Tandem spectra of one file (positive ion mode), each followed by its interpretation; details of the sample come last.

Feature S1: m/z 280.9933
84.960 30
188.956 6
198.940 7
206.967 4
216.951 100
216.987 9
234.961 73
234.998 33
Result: Likely inorganic or metal-containing ion. Confidence 0.80. tR 0.4 min.

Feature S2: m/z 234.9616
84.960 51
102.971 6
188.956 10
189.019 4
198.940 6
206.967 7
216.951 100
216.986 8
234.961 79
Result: Likely inorganic or metal-containing ion. Confidence 0.80. tR 0.4 min.

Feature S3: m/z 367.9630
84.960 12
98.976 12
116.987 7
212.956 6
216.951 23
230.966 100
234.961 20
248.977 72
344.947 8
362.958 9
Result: Likely inorganic or metal-containing ion. Confidence 0.65. tR 0.4 min.

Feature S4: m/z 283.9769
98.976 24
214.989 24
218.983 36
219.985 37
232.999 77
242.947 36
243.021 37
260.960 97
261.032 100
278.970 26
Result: Likely metal adduct ion. Confidence 0.58. tR 0.4 min.

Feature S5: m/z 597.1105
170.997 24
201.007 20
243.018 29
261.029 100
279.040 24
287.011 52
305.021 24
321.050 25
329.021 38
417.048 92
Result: Neutral losses: C6H12O6 to 417.048. Formula: undetermined. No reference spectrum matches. tR 0.5 min.

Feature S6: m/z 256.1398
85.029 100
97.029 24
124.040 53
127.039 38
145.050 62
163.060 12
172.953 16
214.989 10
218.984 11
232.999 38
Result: Ion formula probably C9H22NO7+. Confidence 0.53. tR 0.6 min.
Structure candidates for C9H18O7 [M+NH4]+, most likely first: 2-Hydroxypropyl beta-D-glucopyranoside, CC(O)COC1OC(CO)C(O)C(O)C1O (0.21); 2-(hydroxymethyl)-6-(2-methoxyethoxy)oxane-3,4,5-triol, COCCOC1OC(CO)C(O)C(O)C1O (0.05); not listed (0.74)
Fragment ions: 85.029 = C4H5O2+ (C5H17NO5 lost); 97.029 = C5H5O2+ (C4H17NO5 lost); 124.040 = C6H6NO2+ (C3H16O5 lost); 127.039 = C6H7O3+ (C3H15NO4 lost); 145.050 = C6H9O4+ (C3H13NO3 lost); 163.060 = C6H11O5+ (C3H11NO2 lost)

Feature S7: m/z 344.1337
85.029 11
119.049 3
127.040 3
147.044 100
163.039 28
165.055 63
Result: [M+NH4]+ of C15H18O8; a weak lead is Coumaroyl Hexoside, O=C(C=Cc1ccc(O)cc1)OC1OC(CO)C(O)C(O)C1O or something close to it. Class: Cinnamic acids and derivatives. Confidence 0.56. tR 1.3 min.
Structure candidates for C15H18O8 [M+NH4]+, most likely first: Coumaroyl Hexoside, O=C(C=Cc1ccc(O)cc1)OC1OC(CO)C(O)C(O)C1O (0.56); O=C(C=Cc1ccccc1O)OC1OC(CO)C(O)C(O)C1O (0.05); O=C(C=Cc1ccc(O)cc1)OCC1OC(O)C(O)C(O)C1O (0.04); O=C(O)C=Cc1ccc(OC2OC(CO)C(O)C(O)C2O)cc1 (0.04); not listed (0.31)
Fragment ions: 85.029 = C4H5O2+; 147.044 = C9H7O2+ (C6H15NO6 lost); 163.039 = C9H7O3+ (C6H15NO5 lost); 165.055 = C9H9O3+ (C6H13NO5 lost)

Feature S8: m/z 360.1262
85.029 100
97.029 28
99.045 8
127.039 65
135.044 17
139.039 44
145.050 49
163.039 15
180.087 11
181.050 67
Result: Fragments with one fitting formula: 127.039 C6H7O3+, 99.045 C5H7O2+, 97.029 C5H5O2+, 85.029 C4H5O2+. Formula candidates: C19H19FNO5+ (score 0.18, explains 98%); C13H23NNaO9+ (score 0.10, explains 96%). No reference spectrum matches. tR 1.5 min.

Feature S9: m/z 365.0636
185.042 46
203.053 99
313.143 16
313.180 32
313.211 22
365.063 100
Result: The ion is C15H18KO8+. Another ion of the same compound would help confirm this. tR 2.2 min.

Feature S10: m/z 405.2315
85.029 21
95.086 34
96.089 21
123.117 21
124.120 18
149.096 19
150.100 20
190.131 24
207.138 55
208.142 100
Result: The ion is C19H34NO8+. What was isolated is the M+1 isotope of that ion. tR 2.9 min.

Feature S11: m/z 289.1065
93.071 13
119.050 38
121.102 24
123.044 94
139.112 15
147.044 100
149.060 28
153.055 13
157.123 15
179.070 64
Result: Likely formula C16H16O5 ([M+H]+, ion C16H17O5+). Confidence 0.84. tR 3.2 min.
Structure candidates for C16H16O5 [M+H]+, most likely first: COc1ccc(C2COc3cc(O)ccc3C2)c(O)c1O (0.05); COc1cc(C2CCc3ccc(O)cc3O2)cc(O)c1O (in silico) (0.05); not listed (0.90)
Fragment ions: 93.071 = C7H9+ (C9H8O5 lost); 119.050 = C8H7O+ (C8H10O4 lost); 121.102 = C9H13+ (C7H4O5 lost); 123.044 = C7H7O2+ (C9H10O3 lost); 147.044 = C9H7O2+ (C7H10O3 lost); 149.060 = C9H9O2+ (C7H8O3 lost); 153.055 = C8H9O3+ (C8H8O2 lost); 179.070 = C10H11O3+ (C6H6O2 lost)

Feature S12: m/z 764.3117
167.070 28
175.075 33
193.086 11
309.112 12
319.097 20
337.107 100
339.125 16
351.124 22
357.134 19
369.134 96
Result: Likely formula C37H46O16 ([M+NH4]+, ion C37H50NO16+). Confidence 0.90. tR 4.3 min.
Fragment ions: 167.070 = C9H11O3+; 175.075 = C11H11O2+; 193.086 = C11H13O3+; 309.112 = C19H17O4+; 319.097 = C20H15O4+; 337.107 = C20H17O5+; 339.125 = C20H19O5+; 351.124 = C21H19O5+; 357.134 = C20H21O6+; 369.134 = C21H21O6+

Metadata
Sample origin: Psychotria insularum
MS platform: Q Exactive
Preparation in this study: Samples incubated with metal mix (500 uM or 1 mM iron) and analysed by LC-MS/MS on a Q Exactive.
Material: leaf extract
Treatment: no metal added
Data set: 10142020 Fe binding compounds
MassIVE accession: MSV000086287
